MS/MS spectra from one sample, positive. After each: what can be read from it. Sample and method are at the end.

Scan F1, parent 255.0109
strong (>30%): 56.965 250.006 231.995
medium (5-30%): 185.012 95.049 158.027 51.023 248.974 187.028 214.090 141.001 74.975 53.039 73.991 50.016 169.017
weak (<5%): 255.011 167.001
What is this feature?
Likely calcium adduct ion: CaC8H11N2O3S+. Retention time: 259 s.

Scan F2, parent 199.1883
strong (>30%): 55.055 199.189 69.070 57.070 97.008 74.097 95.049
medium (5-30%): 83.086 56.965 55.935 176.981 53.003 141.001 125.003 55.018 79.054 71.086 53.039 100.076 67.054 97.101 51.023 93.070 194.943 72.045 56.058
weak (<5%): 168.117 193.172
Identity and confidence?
Fragments with one fitting formula: 74.097 C4H12N+. Retention time: 259 s.

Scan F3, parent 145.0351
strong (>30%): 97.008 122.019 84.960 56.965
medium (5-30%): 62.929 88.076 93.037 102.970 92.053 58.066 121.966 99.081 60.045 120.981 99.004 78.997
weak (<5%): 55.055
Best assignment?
Not annotated. Retention time: 260 s.

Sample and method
Organism: Homo sapiens
Acquired on: Q Exactive
Clinical group: first episode psychosis
Material: plasma
Data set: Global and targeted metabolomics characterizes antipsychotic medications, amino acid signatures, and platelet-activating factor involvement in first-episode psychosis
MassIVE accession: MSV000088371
